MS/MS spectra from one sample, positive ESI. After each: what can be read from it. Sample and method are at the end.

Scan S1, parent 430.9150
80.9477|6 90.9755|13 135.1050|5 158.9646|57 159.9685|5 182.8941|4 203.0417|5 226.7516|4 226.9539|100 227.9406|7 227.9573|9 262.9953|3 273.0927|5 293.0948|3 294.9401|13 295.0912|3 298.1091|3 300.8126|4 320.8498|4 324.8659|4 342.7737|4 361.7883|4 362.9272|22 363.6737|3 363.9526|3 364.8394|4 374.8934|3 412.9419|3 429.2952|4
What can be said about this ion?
Likely inorganic or metal-containing ion. Confidence 0.80. tR 14.5 min.

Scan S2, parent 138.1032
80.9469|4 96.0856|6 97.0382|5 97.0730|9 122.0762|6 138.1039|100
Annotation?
Best ion formula, uncertain: C7H12N3+. A better scan would help confirm this. tR 14.5 min.

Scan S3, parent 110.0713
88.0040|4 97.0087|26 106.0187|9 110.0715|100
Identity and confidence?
C5H8N3+; most likely C5H7N3 as [M+H]+. No structure assigned. tR 14.6 min.

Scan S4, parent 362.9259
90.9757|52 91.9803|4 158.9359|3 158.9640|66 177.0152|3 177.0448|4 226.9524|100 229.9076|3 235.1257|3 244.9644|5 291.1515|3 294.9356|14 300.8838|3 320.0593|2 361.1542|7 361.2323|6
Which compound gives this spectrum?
Likely inorganic or metal-containing ion. Confidence 0.80. tR 14.6 min.

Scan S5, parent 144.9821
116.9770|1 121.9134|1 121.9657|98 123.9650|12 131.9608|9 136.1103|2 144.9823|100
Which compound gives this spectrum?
Likely inorganic or metal-containing ion. Confidence 0.80. tR 14.6 min.

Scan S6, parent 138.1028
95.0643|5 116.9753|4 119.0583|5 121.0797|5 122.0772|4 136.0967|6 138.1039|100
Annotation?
C7H12N3+; most likely C7H11N3 as [M+H]+. No structure assigned. tR 14.6 min.

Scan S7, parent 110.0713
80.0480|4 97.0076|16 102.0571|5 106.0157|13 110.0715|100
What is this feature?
Ion formula C5H8N3+; adduct and structure open. A better scan would help confirm this. tR 14.5 min.

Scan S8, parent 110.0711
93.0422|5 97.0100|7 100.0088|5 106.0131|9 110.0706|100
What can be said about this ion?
Ion formula C5H8N3+; adduct and structure open. A better scan would help confirm this. tR 14.6 min.

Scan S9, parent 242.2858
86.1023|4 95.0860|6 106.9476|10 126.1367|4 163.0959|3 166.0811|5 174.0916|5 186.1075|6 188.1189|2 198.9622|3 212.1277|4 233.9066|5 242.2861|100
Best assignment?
Best ion formula, uncertain: C16H36N+. A better scan would help confirm this. tR 14.6 min.

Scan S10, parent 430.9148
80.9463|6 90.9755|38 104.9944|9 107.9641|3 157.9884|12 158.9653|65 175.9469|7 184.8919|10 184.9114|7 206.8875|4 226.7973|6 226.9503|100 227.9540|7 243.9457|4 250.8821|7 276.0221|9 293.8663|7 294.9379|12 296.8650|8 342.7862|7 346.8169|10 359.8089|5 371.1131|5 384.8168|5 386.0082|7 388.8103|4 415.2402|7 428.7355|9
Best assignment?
Likely inorganic or metal-containing ion. Confidence 0.80. tR 14.5 min.

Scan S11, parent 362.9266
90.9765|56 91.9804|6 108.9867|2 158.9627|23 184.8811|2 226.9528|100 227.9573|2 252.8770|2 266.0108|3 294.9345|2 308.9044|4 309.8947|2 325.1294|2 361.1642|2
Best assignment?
Likely inorganic or metal-containing ion. Confidence 0.80. tR 14.6 min.

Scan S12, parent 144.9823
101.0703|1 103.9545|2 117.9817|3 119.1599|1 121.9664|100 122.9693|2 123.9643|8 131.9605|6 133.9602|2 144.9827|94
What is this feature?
Likely inorganic or metal-containing ion. Confidence 0.80. tR 14.5 min.

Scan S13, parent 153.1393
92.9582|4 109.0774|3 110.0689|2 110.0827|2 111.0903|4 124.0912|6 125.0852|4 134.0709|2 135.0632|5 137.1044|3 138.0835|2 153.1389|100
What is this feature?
Ion formula C9H17N2+; adduct and structure open. A better scan would help confirm this. tR 14.6 min.

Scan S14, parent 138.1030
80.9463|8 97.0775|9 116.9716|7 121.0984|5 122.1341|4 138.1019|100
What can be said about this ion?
Best ion formula, uncertain: C7H12N3+. tR 14.5 min.

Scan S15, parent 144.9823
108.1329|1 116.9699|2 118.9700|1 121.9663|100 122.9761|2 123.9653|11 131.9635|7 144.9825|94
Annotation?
Likely inorganic or metal-containing ion. Confidence 0.80. tR 14.6 min.

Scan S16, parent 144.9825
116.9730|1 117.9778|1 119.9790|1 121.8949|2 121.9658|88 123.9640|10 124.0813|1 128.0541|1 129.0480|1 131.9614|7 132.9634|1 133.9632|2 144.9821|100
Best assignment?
Likely inorganic or metal-containing ion. Confidence 0.80. tR 14.5 min.

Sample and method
Organism: Citrus sinensis
Acquired on: maXis 4G
Preparation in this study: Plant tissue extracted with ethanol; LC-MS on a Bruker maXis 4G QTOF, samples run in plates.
Sample metadata: hlb disease rating: 3; strain: Hamlin; material: Roots; genotype: rootstock: Swingle
Project: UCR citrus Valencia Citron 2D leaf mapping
